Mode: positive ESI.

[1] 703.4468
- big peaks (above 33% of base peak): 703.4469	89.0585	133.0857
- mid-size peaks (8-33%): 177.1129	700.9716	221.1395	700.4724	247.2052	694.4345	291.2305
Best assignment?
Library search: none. Formula: undetermined. Small ions: 89.0585 C4H9O2+. Commonly read as 89.0585 (polyethylene glycol unit), though other structures fit. Retention 379 s.

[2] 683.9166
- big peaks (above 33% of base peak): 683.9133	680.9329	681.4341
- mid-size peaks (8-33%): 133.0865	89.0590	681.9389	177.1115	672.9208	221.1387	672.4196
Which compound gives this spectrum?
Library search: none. Formula: undetermined. Small ions: 89.0590 C4H9O2+. Commonly read as 89.0590 (polyethylene glycol unit), though other structures fit. Retention 380 s.

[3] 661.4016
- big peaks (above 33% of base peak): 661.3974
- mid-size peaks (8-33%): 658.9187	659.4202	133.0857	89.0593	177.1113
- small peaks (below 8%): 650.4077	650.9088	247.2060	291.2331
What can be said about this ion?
Best ion formula, uncertain: C30H61O15+. Retention 379 s.

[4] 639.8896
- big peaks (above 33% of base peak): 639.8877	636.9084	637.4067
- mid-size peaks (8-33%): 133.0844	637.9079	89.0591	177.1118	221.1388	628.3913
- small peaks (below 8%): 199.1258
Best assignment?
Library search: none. Formula: undetermined. Small ions: 89.0591 C4H9O2+. Commonly read as 89.0591 (polyethylene glycol unit), though other structures fit. Retention 380 s.

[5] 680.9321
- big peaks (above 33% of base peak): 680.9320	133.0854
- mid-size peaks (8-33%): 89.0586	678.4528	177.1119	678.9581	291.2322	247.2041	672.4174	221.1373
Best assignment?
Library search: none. Formula: undetermined. Small ions: 89.0586 C4H9O2+. Commonly read as 89.0586 (polyethylene glycol unit), though other structures fit. Retention 378 s.

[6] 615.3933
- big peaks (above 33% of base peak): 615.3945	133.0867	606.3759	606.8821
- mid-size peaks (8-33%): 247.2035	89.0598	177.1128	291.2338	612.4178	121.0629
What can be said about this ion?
Best ion formula, uncertain: C29H59O13+. This scan alone may not settle the call. Retention 381 s.

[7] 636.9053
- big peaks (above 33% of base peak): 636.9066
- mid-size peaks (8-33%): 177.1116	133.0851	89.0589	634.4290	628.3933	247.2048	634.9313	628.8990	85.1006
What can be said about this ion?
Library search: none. Formula: undetermined. Small ions: 89.0589 C4H9O2+, 85.1006 C6H13+. Commonly read as 89.0589 (polyethylene glycol unit), though other structures fit. Retention 380 s.

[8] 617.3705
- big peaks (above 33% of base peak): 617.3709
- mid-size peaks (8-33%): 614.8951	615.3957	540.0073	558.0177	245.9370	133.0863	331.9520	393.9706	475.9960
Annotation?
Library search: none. Formula: undetermined. Retention 381 s.

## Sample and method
Source: Homo sapiens
MS platform: maXis
Study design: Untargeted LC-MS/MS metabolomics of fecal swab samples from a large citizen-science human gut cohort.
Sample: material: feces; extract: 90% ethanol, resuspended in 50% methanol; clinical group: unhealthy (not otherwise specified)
Dataset: AmericanGut3K dataset
Tags: Fecal
MassIVE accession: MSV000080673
